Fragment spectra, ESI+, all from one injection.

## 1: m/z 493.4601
475.4499   100 C32H59O2+ (loss of H2O)
457.4397   46 C32H57O+ (loss of 2 H2O)
95.0850   13 C7H11+
109.1007   11 C8H13+
439.4294   8 C32H55+ (loss of 3 H2O)
123.1164   7 C9H15+
97.1006   7 C7H13+
121.1007   5 C9H13+
135.1166   4 C10H15+
111.1164   4 C8H15+
What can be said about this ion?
Tentatively the lipid FA 32:2;O (C32H60O3, [M+H]+). (p = 0.80). Elutes at 663 s.

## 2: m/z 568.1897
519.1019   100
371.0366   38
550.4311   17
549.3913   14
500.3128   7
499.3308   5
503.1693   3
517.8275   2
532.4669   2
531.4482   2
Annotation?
Likely siloxane background ion. This scan alone may not settle the call. (p = 0.93). Elutes at 682 s.

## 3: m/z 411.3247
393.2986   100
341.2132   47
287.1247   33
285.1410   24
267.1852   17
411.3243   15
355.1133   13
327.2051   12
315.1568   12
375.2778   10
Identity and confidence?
Best ion formula, uncertain: C28H43O2+. This scan alone may not settle the call. Some main peaks are unassigned, so the spectrum may be mixed. Elutes at 673 s.

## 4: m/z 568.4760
133.0856   100
177.1116   26
97.1007   7 C7H13+
327.2001   7 C14H31O8+
117.0906   6 C6H13O2+
111.1164   5 C8H15+
283.1742   3
239.1483   3
313.3090   3
195.1222   2
What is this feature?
[M+NH4]+ of C30H62O8; a weak lead is CCCCCCCCCCCCCCCCOCCOCCOCCOCCOCCOCCOCCO or something close to it. (p = 0.64). Elutes at 655 s.
Possible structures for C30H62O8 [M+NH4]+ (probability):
64% CCCCCCCCCCCCCCCCOCCOCCOCCOCCOCCOCCOCCO
36% none of these

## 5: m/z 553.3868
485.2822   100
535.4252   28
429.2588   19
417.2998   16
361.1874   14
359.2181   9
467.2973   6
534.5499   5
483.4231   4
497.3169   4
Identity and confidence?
Composition C35H53O5+; not identified further. This scan alone may not settle the call. Some main peaks are unassigned, so the spectrum may be mixed. Elutes at 676 s.

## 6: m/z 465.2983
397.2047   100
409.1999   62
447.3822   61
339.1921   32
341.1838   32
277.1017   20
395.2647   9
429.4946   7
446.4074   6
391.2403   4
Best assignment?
Best ion formula, uncertain: C30H41O4+. This scan alone may not settle the call. Some main peaks are unassigned, so the spectrum may be mixed. Elutes at 665 s.

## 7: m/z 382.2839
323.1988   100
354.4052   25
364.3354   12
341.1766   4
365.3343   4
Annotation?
Best ion formula, uncertain: C24H36N3O+. This scan alone may not settle the call. Elutes at 686 s.

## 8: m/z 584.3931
135.1165   100 C10H15+
107.0850   19 C8H11+
93.0693   19 C7H9+
325.1788   15 C21H25O3+
133.1008   14 C10H13+
347.2375   11
259.1313   11 C16H19O3+
203.0699   10 C12H11O3+
365.2458   9 C25H33O2+
362.2059   8
Which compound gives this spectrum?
Best ion formula, uncertain: C35H54NO6+. This ion alone may not settle the call. (p = 0.67). Elutes at 662 s.

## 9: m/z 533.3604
341.1737   100 C21H25O4+
465.2989   74 C30H41O4+ (loss of C5H8)
277.1426   35 C16H21O4+
409.2360   34 C26H33O4+
397.2364   33 C25H33O4+
339.1945   27 C22H27O3+
533.3600   22 precursor
447.2881   8 C30H39O3+ (loss of C5H10O)
391.2262   8 C26H31O3+
515.3511   8 C35H47O3+ (loss of H2O)
Identity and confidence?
Best ion formula, uncertain: C35H49O4+. (p = 0.87). Elutes at 682 s.

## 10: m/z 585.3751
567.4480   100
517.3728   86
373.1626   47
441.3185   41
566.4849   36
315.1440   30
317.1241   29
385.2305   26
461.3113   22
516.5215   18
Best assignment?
Best ion formula, uncertain: C35H53O7+. This scan alone may not settle the call. Some main peaks are unassigned, so the spectrum may be mixed. Elutes at 656 s.

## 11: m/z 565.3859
307.1531   100 C17H23O5+
357.2049   58 C22H29O4+
565.3908   50 precursor
291.1582   49 C17H23O4+
361.1990   49 C21H29O5+
373.2000   47 C22H29O5+
289.1427   45 C17H21O4+
497.3261   35 C31H45O5+ (loss of C5H8)
423.2516   33 C27H35O4+
429.2616   31 C26H37O5+
What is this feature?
Ion C36H53O5+, likely [M+H]+ of C36H52O5; structure open. Class: Prenol lipids. (p = 0.75). Elutes at 681 s.
Possible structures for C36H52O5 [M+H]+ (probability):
10% CCC(C)C(=O)C12C(=O)C3=C(OC(C)(C)C4OC34)C(CC=C(C)C)(CC(CC=C(C)C)C1(C)CCC=C(C)C)C2=O (in silico)
4% CCC(C)C(=O)C12C(=O)C3(CC=C(C)CCC=C(C)C)CC(C(C4OC4(C)C)C(CC=C(C)C)(C3=O)C1=O)C2(C)C
86% none of these

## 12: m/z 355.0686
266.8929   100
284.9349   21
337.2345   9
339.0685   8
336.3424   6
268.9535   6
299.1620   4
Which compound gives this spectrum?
Likely siloxane background ion. This scan alone may not settle the call. (p = 0.93). Elutes at 687 s.

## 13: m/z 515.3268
403.2025   100 C23H32O4P+
459.2650   41 C27H40O4P+ (loss of C4H8)
347.1397   17 C19H24O4P+
515.3253   5 precursor
What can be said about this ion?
Ion C31H48O4P+, likely [M+H]+ of C31H47O4P; structure open. (p = 0.85). Elutes at 680 s.

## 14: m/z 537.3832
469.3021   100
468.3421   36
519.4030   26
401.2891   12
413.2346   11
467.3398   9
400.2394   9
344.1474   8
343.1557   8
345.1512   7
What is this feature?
Best ion formula, uncertain: C35H51O4+. What was isolated is the M+2 isotope of that ion. Elutes at 676 s.

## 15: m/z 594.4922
133.0856   100
177.1117   26
97.1007   24 C7H13+
111.1164   18 C8H15+
95.0851   10 C7H11+
109.1007   10 C8H13+
327.2000   7 C14H31O8+
125.1320   6 C9H17+
123.1166   6 C9H15+
117.0907   5 C6H13O2+
Identity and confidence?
[M+NH4]+ of C32H64O8; a weak lead is CCCCCCCCC=CCCCCCCCCOCCOCCOCCOCCOCCOCCOCCO or something close to it. (p = 0.58). Elutes at 669 s.
Possible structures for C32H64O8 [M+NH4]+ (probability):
58% CCCCCCCCC=CCCCCCCCCOCCOCCOCCOCCOCCOCCOCCO
42% none of these

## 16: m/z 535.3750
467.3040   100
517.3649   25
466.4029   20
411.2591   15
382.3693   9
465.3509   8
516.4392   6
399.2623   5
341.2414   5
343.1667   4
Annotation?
Best ion formula, uncertain: C35H51O4+. This scan alone may not settle the call. Some main peaks are unassigned, so the spectrum may be mixed. Elutes at 661 s.

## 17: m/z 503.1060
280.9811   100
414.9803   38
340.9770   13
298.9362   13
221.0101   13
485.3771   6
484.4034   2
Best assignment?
Likely inorganic or metal-containing ion. (p = 0.80). Elutes at 688 s.

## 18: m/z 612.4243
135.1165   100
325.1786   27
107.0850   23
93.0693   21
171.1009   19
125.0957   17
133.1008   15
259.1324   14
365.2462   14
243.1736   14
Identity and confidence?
Candidate ion formulas, none certain: C37H58NO6+ 0.82. Under C37H58NO6+: fragments: 365.2462 C25H33O2+, 325.1786 C21H25O3+, 259.1324 C16H19O3+, 243.1736 C17H23O+, 171.1009 C9H15O3+, 135.1165 C10H15+, 133.1008 C10H13+, 125.0957 C8H13O+, 107.0850 C8H11+, 93.0693 C7H9+. Elutes at 667 s.

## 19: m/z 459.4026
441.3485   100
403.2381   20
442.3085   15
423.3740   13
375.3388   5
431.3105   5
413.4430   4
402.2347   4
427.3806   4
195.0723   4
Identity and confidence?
Best ion formula, uncertain: C27H55O5+. This scan alone may not settle the call. Some main peaks are unassigned, so the spectrum may be mixed. Elutes at 655 s.

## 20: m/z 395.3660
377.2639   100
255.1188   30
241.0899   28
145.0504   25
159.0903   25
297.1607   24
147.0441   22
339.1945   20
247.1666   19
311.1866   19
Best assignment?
Best ion formula, uncertain: C29H47+. This scan alone may not settle the call. Some main peaks are unassigned, so the spectrum may be mixed. Elutes at 671 s.

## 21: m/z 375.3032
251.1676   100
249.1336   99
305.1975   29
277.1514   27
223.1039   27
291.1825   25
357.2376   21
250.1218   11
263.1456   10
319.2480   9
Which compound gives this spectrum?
Composition C28H39+; not identified further. This scan alone may not settle the call. Some main peaks are unassigned, so the spectrum may be mixed. Elutes at 679 s.

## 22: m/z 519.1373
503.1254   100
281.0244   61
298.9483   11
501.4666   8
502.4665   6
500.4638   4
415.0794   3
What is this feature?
Likely siloxane background ion. This scan alone may not settle the call. (p = 0.93). Elutes at 684 s.

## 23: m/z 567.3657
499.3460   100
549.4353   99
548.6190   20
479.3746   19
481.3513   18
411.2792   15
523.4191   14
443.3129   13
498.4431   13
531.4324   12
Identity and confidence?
Best ion formula, uncertain: C35H51O6+. This scan alone may not settle the call. Elutes at 665 s.

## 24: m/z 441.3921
441.3926   100 precursor
349.3456   17 C24H45O+ (loss of C3H8O3)
423.3822   13 C27H51O3+ (loss of H2O)
97.1006   13 C7H13+
95.0849   9 C7H11+
135.1165   9 C10H15+
149.1321   9 C11H17+
139.1113   8 C9H15O+
109.1007   8 C8H13+
121.1007   7 C9H13+
What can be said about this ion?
Tentatively the lipid MG 24:1 (C27H52O4, [M+H]+). (p = 0.67). Elutes at 656 s.

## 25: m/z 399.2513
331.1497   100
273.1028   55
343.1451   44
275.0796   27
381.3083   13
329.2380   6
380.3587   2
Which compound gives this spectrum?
Composition C25H35O4+; not identified further. This scan alone may not settle the call. Some main peaks are unassigned, so the spectrum may be mixed. Elutes at 657 s.

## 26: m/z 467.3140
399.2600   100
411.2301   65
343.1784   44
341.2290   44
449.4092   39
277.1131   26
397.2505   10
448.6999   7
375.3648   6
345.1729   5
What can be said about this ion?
Best ion formula, uncertain: C30H43O4+. This scan alone may not settle the call. Some main peaks are unassigned, so the spectrum may be mixed. Elutes at 675 s.

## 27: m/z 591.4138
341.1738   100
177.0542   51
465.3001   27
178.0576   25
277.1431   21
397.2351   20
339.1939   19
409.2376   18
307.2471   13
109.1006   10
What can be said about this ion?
Low-mass fragments fit 109.1006 C8H13+. Elutes at 686 s.

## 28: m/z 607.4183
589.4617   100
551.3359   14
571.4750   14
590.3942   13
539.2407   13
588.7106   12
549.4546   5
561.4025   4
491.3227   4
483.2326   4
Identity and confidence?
Best ion formula, uncertain: C35H59O8+. This scan alone may not settle the call. Some main peaks are unassigned, so the spectrum may be mixed. Elutes at 655 s.

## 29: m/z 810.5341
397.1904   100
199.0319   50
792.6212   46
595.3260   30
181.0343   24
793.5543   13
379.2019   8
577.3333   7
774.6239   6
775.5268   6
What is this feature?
Composition C44H76NO12+; not identified further. This scan alone may not settle the call. Elutes at 674 s.

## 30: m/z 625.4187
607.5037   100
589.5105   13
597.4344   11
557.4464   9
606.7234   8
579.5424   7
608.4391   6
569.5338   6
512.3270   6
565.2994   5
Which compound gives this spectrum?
Best ion formula, uncertain: C37H57N2O6+. This scan alone may not settle the call. Some main peaks are unassigned, so the spectrum may be mixed. Elutes at 667 s.

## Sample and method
Source given for the study: soil microbial community
Acquired on: LTQ Orbitrap Velos Pro
Study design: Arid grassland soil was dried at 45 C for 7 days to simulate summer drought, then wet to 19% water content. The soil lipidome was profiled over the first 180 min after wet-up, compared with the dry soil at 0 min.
Time: 0 min after wet-up
Treatment: dry soil, no rewetting
Material: arid grassland soil
Method: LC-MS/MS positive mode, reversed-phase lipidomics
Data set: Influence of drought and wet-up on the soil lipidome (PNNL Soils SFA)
